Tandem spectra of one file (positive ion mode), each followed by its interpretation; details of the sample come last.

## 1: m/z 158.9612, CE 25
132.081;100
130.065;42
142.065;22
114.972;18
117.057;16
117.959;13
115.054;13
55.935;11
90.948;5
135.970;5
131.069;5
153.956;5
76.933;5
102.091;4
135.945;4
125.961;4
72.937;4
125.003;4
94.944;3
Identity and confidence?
Likely inorganic or metal-containing ion. A better scan would help confirm this. The spectrum may be mixed. tR 612 s.

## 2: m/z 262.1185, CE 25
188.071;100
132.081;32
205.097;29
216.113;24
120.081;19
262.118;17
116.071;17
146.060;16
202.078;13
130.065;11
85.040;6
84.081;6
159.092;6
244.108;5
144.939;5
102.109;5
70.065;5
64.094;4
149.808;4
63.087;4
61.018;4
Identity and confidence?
Tentatively Glycyl-tryptophan, NCC(=O)NC(Cc1c[nH]c2ccccc12)C(=O)O or a related isomer (C13H15N3O3, [M+H]+). Likely class: Carboxylic acids and derivatives. tR 625 s.
Ranked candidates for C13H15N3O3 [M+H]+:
Glycyl-tryptophan, NCC(=O)NC(Cc1c[nH]c2ccccc12)C(=O)O, p=0.65
something else, p=0.35
Peak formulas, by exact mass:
262.118: C13H16N3O3+ precursor
244.108: C13H14N3O2+ loss of H2O
216.113: C12H14N3O+ loss of CH2O2
205.097: C11H13N2O2+ loss of C2H3NO
188.071: C11H10NO2+ loss of C2H6N2O
159.092: C10H11N2+
146.060: C9H8NO+
132.081: C9H10N+
130.065: C9H8N+
120.081: C8H10N+
116.071: C5H10NO2+
85.040: C3H5N2O+
84.081: C5H10N+
70.065: C4H8N+

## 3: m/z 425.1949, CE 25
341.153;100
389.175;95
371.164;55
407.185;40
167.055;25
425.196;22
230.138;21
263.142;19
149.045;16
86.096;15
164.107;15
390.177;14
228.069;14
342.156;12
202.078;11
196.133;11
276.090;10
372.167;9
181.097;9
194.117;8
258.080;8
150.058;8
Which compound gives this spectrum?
Tentative composition C17H33N2O8S+. tR 622 s.
Peak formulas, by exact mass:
425.196: C17H33N2O8S+ precursor
407.185: C17H31N2O7S+ loss of H2O
389.175: C17H29N2O6S+ loss of 2 H2O
371.164: C17H27N2O5S+ loss of 3 H2O
341.153: C16H25N2O4S+ loss of CH8O4
276.090: C11H18NO5S+
263.142: C11H23N2O3S+
230.138: C11H20NO4+
228.069: C10H14NO3S+
196.133: C11H18NO2+
194.117: C11H16NO2+
181.097: C9H13N2O2+
167.055: C5H11O6+
164.107: C10H14NO+
150.058: C5H12NO2S+
149.045: C5H9O5+
86.096: C5H12N+

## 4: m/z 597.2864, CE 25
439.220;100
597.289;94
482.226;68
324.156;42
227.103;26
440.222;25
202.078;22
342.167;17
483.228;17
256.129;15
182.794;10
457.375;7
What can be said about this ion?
Candidate ion formulas, none certain: C33H40F3N4OS+ 0.15. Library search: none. tR 616 s.

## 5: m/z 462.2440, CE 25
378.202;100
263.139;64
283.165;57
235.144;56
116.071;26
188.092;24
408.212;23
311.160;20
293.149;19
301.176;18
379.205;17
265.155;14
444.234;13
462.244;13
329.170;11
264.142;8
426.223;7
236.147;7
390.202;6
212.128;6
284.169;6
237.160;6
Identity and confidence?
Likely formula C20H35N3O9 ([M+H]+, ion C20H36N3O9+). tR 623 s.
Ranked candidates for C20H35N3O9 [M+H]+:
CC(C)CC(NC(=O)C(C)NCC(=O)C(O)C(O)C(O)CO)C(=O)N1CCCC1C(=O)O (in silico), p=0.07
CCC(C)C(NC(=O)C(C)NCC(=O)C(O)C(O)C(O)CO)C(=O)N1CCCC1C(=O)O (in silico), p=0.05
something else, p=0.88
Peak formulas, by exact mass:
462.244: C20H36N3O9+ precursor
444.234: C20H34N3O8+ loss of H2O
426.223: C20H32N3O7+ loss of 2 H2O
408.212: C20H30N3O6+ loss of 3 H2O
390.202: C20H28N3O5+ loss of H8O4
378.202: C19H28N3O5+ loss of CH8O4
329.170: C15H25N2O6+
311.160: C15H23N2O5+
301.176: C14H25N2O5+
283.165: C14H23N2O4+
265.155: C14H21N2O3+
237.160: C13H21N2O2+
235.144: C13H19N2O2+
212.128: C11H18NO3+
188.092: C8H14NO4+
116.071: C5H10NO2+

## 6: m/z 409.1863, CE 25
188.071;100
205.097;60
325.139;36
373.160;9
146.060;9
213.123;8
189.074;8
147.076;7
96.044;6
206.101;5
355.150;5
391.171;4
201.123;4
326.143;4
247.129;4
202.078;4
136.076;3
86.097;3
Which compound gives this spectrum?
[2M+H]+ of C11H12N2O2, probably Tryptophan, NC(Cc1c[nH]c2ccccc12)C(=O)O. Likely class: Indoles and derivatives. Another ion of the same compound would help confirm this. tR 612 s.
Peak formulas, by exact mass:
213.123: C10H17N2O3+
205.097: C11H13N2O2+
188.071: C11H10NO2+
147.076: C5H11N2O3+
146.060: C9H8NO+
96.044: C5H6NO+

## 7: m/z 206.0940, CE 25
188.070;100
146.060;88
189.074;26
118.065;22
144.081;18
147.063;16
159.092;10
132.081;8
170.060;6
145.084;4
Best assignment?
Small ions: 159.092 C10H11N2+, 144.081 C10H10N+, 132.081 C9H10N+, 118.065 C8H8N+. No formula scored well. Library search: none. The spectrum may be mixed. tR 611 s.

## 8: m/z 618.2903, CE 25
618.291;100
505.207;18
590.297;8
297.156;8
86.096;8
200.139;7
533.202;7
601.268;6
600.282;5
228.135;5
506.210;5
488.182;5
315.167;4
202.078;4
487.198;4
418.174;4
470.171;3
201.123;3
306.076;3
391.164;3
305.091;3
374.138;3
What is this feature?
Precursor loses CO to 590.297. Small ions: 86.096 C5H12N+. No formula scored well. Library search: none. tR 623 s.

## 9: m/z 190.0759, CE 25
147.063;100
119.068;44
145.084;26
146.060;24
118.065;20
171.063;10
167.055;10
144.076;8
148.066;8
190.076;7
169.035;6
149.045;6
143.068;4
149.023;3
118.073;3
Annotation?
Likely siloxane background ion. tR 614 s.

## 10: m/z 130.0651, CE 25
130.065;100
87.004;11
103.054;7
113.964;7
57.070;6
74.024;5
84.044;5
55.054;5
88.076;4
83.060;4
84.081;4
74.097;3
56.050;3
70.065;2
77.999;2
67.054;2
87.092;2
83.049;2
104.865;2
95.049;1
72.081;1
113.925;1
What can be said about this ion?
Tentative composition C9H8N+. This spectrum alone may not be enough to confirm it. tR 613 s.

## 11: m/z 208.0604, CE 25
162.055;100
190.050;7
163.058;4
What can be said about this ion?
Likely formula C10H9NO4 ([M+H]+, ion C10H10NO4+). tR 623 s.
Peak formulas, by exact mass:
190.050: C10H8NO3+ loss of H2O
162.055: C9H8NO2+ loss of CH2O2

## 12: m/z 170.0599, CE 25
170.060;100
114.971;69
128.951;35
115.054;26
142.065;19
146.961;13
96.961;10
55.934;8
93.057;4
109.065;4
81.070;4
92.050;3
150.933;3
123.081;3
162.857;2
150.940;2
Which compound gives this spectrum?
The ion is C11H8NO+. tR 613 s.

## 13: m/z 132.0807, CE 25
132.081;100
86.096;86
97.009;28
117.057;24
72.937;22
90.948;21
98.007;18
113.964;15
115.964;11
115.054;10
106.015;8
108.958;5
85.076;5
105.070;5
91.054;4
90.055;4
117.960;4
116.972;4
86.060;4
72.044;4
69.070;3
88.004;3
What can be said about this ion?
The ion is C9H10N+. Some main peaks are unassigned, so the spectrum may be mixed. tR 613 s.

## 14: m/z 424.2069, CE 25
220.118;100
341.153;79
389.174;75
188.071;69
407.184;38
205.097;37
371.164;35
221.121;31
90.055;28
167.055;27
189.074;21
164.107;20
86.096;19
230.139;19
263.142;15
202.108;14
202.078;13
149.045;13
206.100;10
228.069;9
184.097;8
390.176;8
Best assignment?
Tentative composition C20H30N3O7+. tR 608 s.
Peak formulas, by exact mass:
263.142: C19H19O+
230.139: C11H20NO4+
220.118: C9H18NO5+
205.097: C11H13N2O2+
202.108: C9H16NO4+
188.071: C11H10NO2+
184.097: C9H14NO3+
167.055: C5H11O6+
164.107: C10H14NO+
149.045: C5H9O5+
90.055: C3H8NO2+
86.096: C5H12N+

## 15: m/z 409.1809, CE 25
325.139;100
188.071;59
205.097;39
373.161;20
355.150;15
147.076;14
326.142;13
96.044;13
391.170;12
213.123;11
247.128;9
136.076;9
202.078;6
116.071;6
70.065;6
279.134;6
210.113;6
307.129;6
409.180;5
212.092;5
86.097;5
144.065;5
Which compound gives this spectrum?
Small ions: 147.076 C5H11N2O3+, 136.076 C8H10NO+, 116.071 C5H10NO2+, 96.044 C5H6NO+, 70.065 C4H8N+. No formula scored well. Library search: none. The spectrum may be mixed. tR 615 s.

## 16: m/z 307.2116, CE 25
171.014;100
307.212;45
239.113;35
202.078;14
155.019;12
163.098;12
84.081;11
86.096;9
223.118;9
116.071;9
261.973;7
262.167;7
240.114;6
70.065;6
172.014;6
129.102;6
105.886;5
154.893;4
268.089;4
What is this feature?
Small ions: 129.102 C6H13N2O+, 116.071 C5H10NO2+, 86.096 C5H12N+, 84.081 C5H10N+, 70.065 C4H8N+. No formula scored well. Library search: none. The spectrum may be mixed. tR 616 s.

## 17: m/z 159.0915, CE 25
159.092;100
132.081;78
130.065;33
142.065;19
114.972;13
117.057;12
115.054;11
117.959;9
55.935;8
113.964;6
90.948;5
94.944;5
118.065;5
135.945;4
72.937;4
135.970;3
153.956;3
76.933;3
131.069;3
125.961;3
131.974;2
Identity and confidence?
Tentatively 1,5-Naphthalenediamine, Nc1cccc2c(N)cccc12 (C10H10N2, [M+H]+). A better scan would help confirm this. tR 612 s.
Ranked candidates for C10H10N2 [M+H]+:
1,5-Naphthalenediamine, Nc1cccc2c(N)cccc12, p=0.54
something else, p=0.46
Peak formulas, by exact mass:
159.092: C10H11N2+ precursor
142.065: C10H8N+ loss of NH3
132.081: C9H10N+ loss of HCN
130.065: C9H8N+ loss of CH3N
118.065: C8H8N+ loss of C2H3N
117.057: C8H7N+•
115.054: C9H7+ loss of CH4N2

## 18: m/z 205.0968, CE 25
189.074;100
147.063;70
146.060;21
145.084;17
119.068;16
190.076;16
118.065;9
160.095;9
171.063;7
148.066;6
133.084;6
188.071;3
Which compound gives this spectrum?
The ion is C11H13N2O2+. Some main peaks are unassigned, so the spectrum may be mixed. tR 610 s.

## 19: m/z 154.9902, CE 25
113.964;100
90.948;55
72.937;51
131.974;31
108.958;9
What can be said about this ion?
Likely inorganic or metal-containing ion. tR 622 s.

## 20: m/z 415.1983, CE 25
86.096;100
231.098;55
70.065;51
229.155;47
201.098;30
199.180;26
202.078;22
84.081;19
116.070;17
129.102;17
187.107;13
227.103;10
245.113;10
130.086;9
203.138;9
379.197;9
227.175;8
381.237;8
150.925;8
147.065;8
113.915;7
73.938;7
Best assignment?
Tentative composition C21H27N4O5+. This spectrum alone may not be enough to confirm it. The spectrum may be mixed. tR 624 s.
Peak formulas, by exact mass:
245.113: C10H17N2O5+
231.098: C9H15N2O5+
229.155: C11H21N2O3+
227.103: C10H15N2O4+
203.138: C9H19N2O3+
201.098: C7H13N4O3+
187.107: C8H15N2O3+
147.065: C6H11O4+
130.086: C6H12NO2+
129.102: C6H13N2O+
116.070: C5H10NO2+
86.096: C5H12N+
84.081: C5H10N+
70.065: C4H8N+

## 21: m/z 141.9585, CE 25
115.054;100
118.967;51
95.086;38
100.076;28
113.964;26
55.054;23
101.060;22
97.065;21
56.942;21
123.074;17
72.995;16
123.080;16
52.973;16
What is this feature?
Likely inorganic or metal-containing ion. A better scan would help confirm this. tR 613 s.

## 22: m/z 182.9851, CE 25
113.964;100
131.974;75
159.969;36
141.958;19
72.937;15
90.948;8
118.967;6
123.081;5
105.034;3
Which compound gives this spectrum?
Likely inorganic or metal-containing ion. tR 619 s.

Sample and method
Sample origin: Homo sapiens
Acquired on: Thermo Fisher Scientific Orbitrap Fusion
Study design: The study asks whether maternal vitamin D status relates to neuroactive metabolites in breast milk and in the stool of breastfed infants. Three mother-infant dyads with sufficient and three with deficient maternal serum vitamin D were compared by untargeted LC-MS/MS of milk and stool.
Material: infant stool
Extract: methanol
Clinical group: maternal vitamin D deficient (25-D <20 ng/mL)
Run details: chromatography: Reversed phase; Phenomenex Luna C18 (100 mm x 1 mm, 3-micron, 100 angstrom Pore); vitamin d status: Low
Title: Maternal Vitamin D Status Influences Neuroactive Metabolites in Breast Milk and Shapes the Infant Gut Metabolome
